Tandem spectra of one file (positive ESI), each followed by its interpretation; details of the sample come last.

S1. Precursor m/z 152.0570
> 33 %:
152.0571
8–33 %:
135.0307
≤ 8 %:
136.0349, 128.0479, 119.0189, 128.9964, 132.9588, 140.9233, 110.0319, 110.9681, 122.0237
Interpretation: Ion formula C5H6N5O+; adduct and structure open. A better scan would help confirm this. Elutes at 0.7 min.
Peak assignments: 135.0307: C5H3N4O+; 152.0571: precursor

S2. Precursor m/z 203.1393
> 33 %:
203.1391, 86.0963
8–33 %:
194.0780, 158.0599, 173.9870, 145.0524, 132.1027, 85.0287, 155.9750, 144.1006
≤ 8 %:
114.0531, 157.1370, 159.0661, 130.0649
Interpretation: Likely formula C9H18N2O3 ([M+H]+, ion C9H19N2O3+). Elutes at 0.8 min.
Peak assignments: 85.0287: C4H5O2+; 86.0963: C5H12N+; 132.1027: C6H14NO2+; 203.1391: precursor
Chance of each structure for C9H18N2O3 [M+H]+: 7% Ala-Ile, CCC(C)C(NC(=O)C(C)N)C(=O)O; 6% Leu-ala, CC(C)CC(N)C(=O)NC(C)C(=O)O; 4% Ala-Leu, CC(C)CC(NC(=O)C(C)N)C(=O)O; 83% not listed

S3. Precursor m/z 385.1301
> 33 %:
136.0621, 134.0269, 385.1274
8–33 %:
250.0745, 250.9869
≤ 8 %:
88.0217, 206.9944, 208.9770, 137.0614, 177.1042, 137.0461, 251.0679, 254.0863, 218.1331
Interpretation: [M+H]+ of C14H20N6O5S, probably S-adenosylhomocysteine, Nc1ncnc2c1ncn2C1OC(CSCCC(N)C(=O)O)C(O)C1O. Class: 5'-deoxyribonucleosides. Elutes at 0.9 min.
Peak assignments: 88.0217: C3H6NS+; 134.0269: C4H8NO2S+ (*SCCC(N)C(=O)O); 136.0621: C5H6N5+ protonated adenine; 250.0745: C9H16NO5S+ (*C1OC(CSCCC(N)C(=O)O)C(O)C1O); 385.1274: precursor
Chance of each structure for C14H20N6O5S [M+H]+: 86% S-adenosylhomocysteine, Nc1ncnc2c1ncn2C1OC(CSCCC(N)C(=O)O)C(O)C1O; 14% not listed

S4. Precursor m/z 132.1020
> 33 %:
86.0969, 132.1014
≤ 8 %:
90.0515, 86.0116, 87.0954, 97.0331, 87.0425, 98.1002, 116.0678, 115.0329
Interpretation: Likely formula C6H13NO2 ([M+H]+, ion C6H14NO2+). Class: Carboxylic acids and derivatives. A better scan would help confirm this. Elutes at 0.9 min.
Peak assignments: 86.0969: C5H12N+; 132.1014: precursor
Chance of each structure for C6H13NO2 [M+H]+: 22% Isoleucine, CCC(C)C(N)C(=O)O; 6% Leucine, CC(C)CC(N)C(=O)O; 72% not listed

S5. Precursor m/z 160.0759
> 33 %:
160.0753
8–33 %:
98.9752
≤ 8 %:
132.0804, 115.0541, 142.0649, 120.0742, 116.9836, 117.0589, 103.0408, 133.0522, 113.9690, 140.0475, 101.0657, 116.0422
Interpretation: Likely formula C10H9NO ([M+H]+, ion C10H10NO+). Elutes at 0.9 min.
Peak assignments: 103.0408: C7H5N+•; 115.0541: C9H7+; 132.0804: C9H10N+; 133.0522: C8H7NO+•; 142.0649: C10H8N+; 160.0753: precursor
Chance of each structure for C10H9NO [M+H]+: 22% 8-Hydroxyquinaldine, Cc1ccc2cccc(O)c2n1; 9% Methoxybenzaldehyde, Cc1cc(O)nc2ccccc12; 5% Hydroxymethylquinoline, Cc1cc(O)c2ccccc2n1; 3% Nc1cccc2c1C1OC1C=C2 (in silico); 3% C1=CC2OC2c2ccccc2N1 (in silico); 58% not listed

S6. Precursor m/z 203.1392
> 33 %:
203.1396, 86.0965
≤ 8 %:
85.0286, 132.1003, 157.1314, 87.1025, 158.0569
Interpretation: Likely formula C9H18N2O3 ([M+H]+, ion C9H19N2O3+). Class: Carboxylic acids and derivatives. A better scan would help confirm this. Elutes at 1.0 min.
Peak assignments: 85.0286: C4H5O2+; 86.0965: C5H12N+; 203.1396: precursor
Chance of each structure for C9H18N2O3 [M+H]+: 7% Ala-Ile, CCC(C)C(NC(=O)C(C)N)C(=O)O; 6% Ala-Leu, CC(C)CC(NC(=O)C(C)N)C(=O)O; 4% Leu-ala, CC(C)CC(N)C(=O)NC(C)C(=O)O; 83% not listed

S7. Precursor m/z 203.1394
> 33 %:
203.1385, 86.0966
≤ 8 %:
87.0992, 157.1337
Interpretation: Likely formula C9H18N2O3 ([M+H]+, ion C9H19N2O3+). Class: Carboxylic acids and derivatives. A better scan would help confirm this. Elutes at 1.0 min.
Peak assignments: 86.0966: C5H12N+; 203.1385: precursor
Chance of each structure for C9H18N2O3 [M+H]+: 7% Ala-Ile, CCC(C)C(NC(=O)C(C)N)C(=O)O; 6% Ala-Leu, CC(C)CC(NC(=O)C(C)N)C(=O)O; 4% Leu-ala, CC(C)CC(N)C(=O)NC(C)C(=O)O; 83% not listed

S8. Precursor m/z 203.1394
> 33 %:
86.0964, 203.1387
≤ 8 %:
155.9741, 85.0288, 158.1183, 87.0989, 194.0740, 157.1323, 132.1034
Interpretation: Likely formula C9H18N2O3 ([M+H]+, ion C9H19N2O3+). Class: Carboxylic acids and derivatives. Elutes at 1.0 min.
Peak assignments: 85.0288: C4H5O2+; 86.0964: C5H12N+; 158.1183: C8H16NO2+; 203.1387: precursor
Chance of each structure for C9H18N2O3 [M+H]+: 8% Ala-Ile, CCC(C)C(NC(=O)C(C)N)C(=O)O; 6% Ala-Leu, CC(C)CC(NC(=O)C(C)N)C(=O)O; 5% Leu-ala, CC(C)CC(N)C(=O)NC(C)C(=O)O; 81% not listed

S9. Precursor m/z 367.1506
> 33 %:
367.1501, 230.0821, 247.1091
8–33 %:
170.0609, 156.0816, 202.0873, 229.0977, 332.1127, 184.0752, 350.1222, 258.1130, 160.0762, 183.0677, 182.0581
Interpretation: Likely 1-beta-D-Glucopyranosyl-L-tryptophan, NC(Cc1cn(C2OC(CO)C(O)C(O)C2O)c2ccccc12)C(=O)O or a close isomer (C17H22N2O7, [M+H]+). Elutes at 1.0 min.
Peak assignments: 156.0816: C11H10N+; 160.0762: C10H10NO+; 170.0609: C11H8NO+; 182.0581: C9H10O4+•; 183.0677: C12H9NO+•; 184.0752: C12H10NO+; 202.0873: C12H12NO2+; 229.0977: C13H13N2O2+; 230.0821: C13H12NO3+; 247.1091: C13H15N2O3+; 258.1130: C15H16NO3+; 332.1127: C17H18NO6+; 350.1222: C17H20NO7+; 367.1501: precursor
Chance of each structure for C17H22N2O7 [M+H]+: 30% Tryptophan 2-C-mannoside, NC(Cc1c(C2OC(CO)C(O)C(O)C2O)[nH]c2ccccc12)C(=O)O; 12% O=C(O)C1Cc2c([nH]c3ccccc23)C(C(O)C(O)C(O)C(O)CO)N1; 10% 1-beta-D-Glucopyranosyl-L-tryptophan, NC(Cc1cn(C2OC(CO)C(O)C(O)C2O)c2ccccc12)C(=O)O; 48% not listed

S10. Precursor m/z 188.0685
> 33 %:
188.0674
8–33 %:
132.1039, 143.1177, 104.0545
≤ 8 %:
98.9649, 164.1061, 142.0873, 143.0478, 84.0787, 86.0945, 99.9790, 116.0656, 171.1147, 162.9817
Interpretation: Ion formula C9H11NNaO2+; adduct and structure open. Another ion of the same compound would help confirm this. Elutes at 1.1 min.

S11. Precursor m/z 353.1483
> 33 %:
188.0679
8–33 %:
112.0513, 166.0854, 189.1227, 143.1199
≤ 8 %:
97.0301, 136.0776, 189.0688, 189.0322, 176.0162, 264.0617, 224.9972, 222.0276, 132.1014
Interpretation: Tentative composition C18H22N2NaO4+. Elutes at 1.2 min.
Peak assignments: 166.0854: C9H12NO2+; 188.0679: C9H11NNaO2+; 189.1227: C8H17N2O3+

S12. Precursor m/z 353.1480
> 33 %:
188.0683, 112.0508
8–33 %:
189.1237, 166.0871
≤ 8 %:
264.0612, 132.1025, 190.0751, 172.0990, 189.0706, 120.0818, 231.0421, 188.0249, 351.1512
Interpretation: Tentative composition C18H22N2NaO4+. Elutes at 1.2 min.
Peak assignments: 120.0818: C8H10N+; 132.1025: C6H14NO2+; 166.0871: C9H12NO2+; 188.0683: C9H11NNaO2+; 189.1237: C8H17N2O3+

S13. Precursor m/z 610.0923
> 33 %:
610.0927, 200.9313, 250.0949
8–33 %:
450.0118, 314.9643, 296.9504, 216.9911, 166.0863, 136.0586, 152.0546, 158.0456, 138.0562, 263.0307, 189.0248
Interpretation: Tentative composition C17H27N5NaO14P2+. Elutes at 1.2 min.

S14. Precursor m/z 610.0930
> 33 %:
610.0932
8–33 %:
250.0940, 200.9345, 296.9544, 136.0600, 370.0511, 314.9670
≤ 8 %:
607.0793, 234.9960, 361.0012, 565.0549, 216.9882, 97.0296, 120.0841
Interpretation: Likely formula C17H27N5O14P2 ([M+Na]+, ion C17H27N5NaO14P2+). Elutes at 1.2 min.
Chance of each structure for C17H27N5O14P2 [M+Na]+: 22% CCOC1OC(COP(=O)(O)OP(=O)(O)OCC2OC(n3cnc4c(N)ncnc43)C(O)C2O)C(O)C1O; 4% CC1CC(OP(=O)(O)OP(=O)(O)OCC2OC(n3cnc4c(=O)[nH]c(N)nc43)C(O)C2O)C(O)C(O)C1O; 4% Nc1ncnc2c1ncn2C1OC(COP(=O)(O)OP(=O)(O)OC2CC(CO)C(O)C(O)C2O)C(O)C1O; 70% not listed

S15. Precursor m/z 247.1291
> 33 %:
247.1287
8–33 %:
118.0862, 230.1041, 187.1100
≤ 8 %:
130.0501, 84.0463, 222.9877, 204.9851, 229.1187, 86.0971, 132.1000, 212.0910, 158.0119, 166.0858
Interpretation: Likely formula C10H18N2O5 ([M+H]+, ion C10H19N2O5+). Elutes at 1.3 min.

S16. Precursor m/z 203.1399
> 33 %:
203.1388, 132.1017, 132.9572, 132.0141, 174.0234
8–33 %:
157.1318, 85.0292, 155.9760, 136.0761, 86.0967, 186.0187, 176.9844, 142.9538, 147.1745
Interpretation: Ion formula C9H19N2O3+; adduct and structure open. A better scan would help confirm this. Much of the strong signal is not assigned to this ion. Elutes at 1.3 min.

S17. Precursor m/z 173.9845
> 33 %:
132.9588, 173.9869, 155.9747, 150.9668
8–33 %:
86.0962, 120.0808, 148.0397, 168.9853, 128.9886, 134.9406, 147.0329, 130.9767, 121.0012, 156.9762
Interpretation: Likely inorganic or metal-containing ion. Elutes at 1.3 min.

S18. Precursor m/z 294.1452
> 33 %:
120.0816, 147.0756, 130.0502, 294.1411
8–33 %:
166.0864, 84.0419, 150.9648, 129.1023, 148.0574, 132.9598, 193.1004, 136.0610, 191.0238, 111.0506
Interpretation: Tentatively Phe-Gln, NC(=O)CCC(NC(=O)C(N)Cc1ccccc1)C(=O)O or a related isomer (C14H19N3O4, [M+H]+). Elutes at 1.3 min.
Peak assignments: 120.0816: C8H10N+; 129.1023: C6H13N2O+; 130.0502: C5H8NO3+; 136.0610: C4H10NO4+; 147.0756: C5H11N2O3+; 166.0864: C9H12NO2+
Chance of each structure for C14H19N3O4 [M+H]+: 23% Phe-Gln, NC(=O)CCC(NC(=O)C(N)Cc1ccccc1)C(=O)O; 4% Phenylalanyl-Gamma-glutamate, NC(CCC(=O)NC(=O)C(N)Cc1ccccc1)C(=O)O; 73% not listed

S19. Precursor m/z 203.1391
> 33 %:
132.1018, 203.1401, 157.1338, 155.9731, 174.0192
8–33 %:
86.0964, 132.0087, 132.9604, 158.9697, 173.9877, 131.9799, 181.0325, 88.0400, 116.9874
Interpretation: Likely formula C9H18N2O3 ([M+H]+, ion C9H19N2O3+). Much of the strong signal is not assigned to this ion. Elutes at 1.3 min.

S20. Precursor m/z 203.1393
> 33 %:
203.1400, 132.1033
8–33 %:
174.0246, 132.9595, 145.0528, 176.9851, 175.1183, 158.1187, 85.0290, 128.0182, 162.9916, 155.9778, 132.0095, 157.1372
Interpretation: Ion formula C9H19N2O3+; adduct and structure open. A better scan would help confirm this. Elutes at 1.3 min.

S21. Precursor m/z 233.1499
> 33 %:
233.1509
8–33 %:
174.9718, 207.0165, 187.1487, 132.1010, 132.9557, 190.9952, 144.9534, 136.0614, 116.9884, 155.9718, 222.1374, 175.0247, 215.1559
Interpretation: Tentative composition C10H21N2O4+. A better scan would help confirm this. Much of the strong signal is not assigned to this ion. Elutes at 1.3 min.

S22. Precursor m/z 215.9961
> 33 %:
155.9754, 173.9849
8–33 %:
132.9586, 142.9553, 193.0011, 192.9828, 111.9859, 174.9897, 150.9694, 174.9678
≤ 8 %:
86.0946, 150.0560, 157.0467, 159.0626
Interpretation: Tentative composition C7H6NO5S+. Elutes at 1.3 min.
Peak assignments: 111.9859: C4H2NOS+; 132.9586: C3HO4S+; 150.9694: C3H3O5S+; 173.9849: C5H4NO4S+

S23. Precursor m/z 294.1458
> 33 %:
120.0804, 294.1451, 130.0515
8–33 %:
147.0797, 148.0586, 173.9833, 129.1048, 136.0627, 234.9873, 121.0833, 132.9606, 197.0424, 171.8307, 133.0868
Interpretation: Tentatively Phe-Gln, NC(=O)CCC(NC(=O)C(N)Cc1ccccc1)C(=O)O or a related isomer (C14H19N3O4, [M+H]+). Elutes at 1.3 min.

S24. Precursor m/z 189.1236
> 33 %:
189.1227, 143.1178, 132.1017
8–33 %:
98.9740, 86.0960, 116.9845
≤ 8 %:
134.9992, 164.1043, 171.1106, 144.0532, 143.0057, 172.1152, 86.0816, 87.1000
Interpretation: Tentatively Gly-Leu, CC(C)CC(NC(=O)CN)C(=O)O or a related isomer (C8H16N2O3, [M+H]+). Class: Carboxylic acids and derivatives. Elutes at 1.3 min.
Peak assignments: 86.0960: C5H12N+; 132.1017: C6H14NO2+; 143.1178: C7H15N2O+; 189.1227: precursor
Chance of each structure for C8H16N2O3 [M+H]+: 56% Gly-Leu, CC(C)CC(NC(=O)CN)C(=O)O; 7% Gly-Ile, CCC(C)C(NC(=O)CN)C(=O)O; 3% 2-[(2-aminoacetyl)amino]-2-ethylbutanoic acid, CCC(CC)(NC(=O)CN)C(=O)O; 34% not listed

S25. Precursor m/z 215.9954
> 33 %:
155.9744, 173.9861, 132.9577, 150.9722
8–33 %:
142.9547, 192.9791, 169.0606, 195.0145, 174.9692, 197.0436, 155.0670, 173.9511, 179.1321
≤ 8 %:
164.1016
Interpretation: Likely inorganic or metal-containing ion. A better scan would help confirm this. Elutes at 1.3 min.

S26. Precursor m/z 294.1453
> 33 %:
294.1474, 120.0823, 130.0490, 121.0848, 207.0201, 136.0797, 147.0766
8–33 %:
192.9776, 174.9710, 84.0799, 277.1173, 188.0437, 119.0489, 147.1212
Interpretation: Low-mass fragments fit 147.0766 C5H11N2O3+. Elutes at 1.3 min.

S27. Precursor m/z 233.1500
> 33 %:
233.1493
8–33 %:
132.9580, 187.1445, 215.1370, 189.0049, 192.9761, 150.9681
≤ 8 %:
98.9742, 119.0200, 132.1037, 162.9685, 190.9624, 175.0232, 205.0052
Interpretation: Tentative composition C10H21N2O4+. A better scan would help confirm this. Elutes at 1.3 min.

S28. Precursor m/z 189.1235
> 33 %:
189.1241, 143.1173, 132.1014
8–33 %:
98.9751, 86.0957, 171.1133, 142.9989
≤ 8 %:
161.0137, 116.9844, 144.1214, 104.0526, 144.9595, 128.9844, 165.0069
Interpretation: Tentatively Gly-Leu, CC(C)CC(NC(=O)CN)C(=O)O or a related isomer (C8H16N2O3, [M+H]+). Class: Carboxylic acids and derivatives. A better scan would help confirm this. Elutes at 1.4 min.
Peak assignments: 86.0957: C5H12N+; 132.1014: C6H14NO2+; 143.1173: C7H15N2O+; 171.1133: C8H15N2O2+; 189.1241: precursor
Chance of each structure for C8H16N2O3 [M+H]+: 52% Gly-Leu, CC(C)CC(NC(=O)CN)C(=O)O; 6% Gly-Ile, CCC(C)C(NC(=O)CN)C(=O)O; 3% 2-[(2-aminoacetyl)amino]-2-ethylbutanoic acid, CCC(CC)(NC(=O)CN)C(=O)O; 39% not listed

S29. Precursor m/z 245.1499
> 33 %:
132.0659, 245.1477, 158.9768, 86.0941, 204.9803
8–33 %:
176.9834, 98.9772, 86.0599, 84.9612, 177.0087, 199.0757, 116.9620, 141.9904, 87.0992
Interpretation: Low-mass fragments fit 132.0659 C5H10NO3+, 86.0599 C4H8NO+. Elutes at 1.4 min.

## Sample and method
Acquired on: maXis
Preparation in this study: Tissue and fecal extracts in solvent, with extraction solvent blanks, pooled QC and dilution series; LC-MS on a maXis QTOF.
This injection: run type: pooled QC
Data set: CalTech murine model autism study
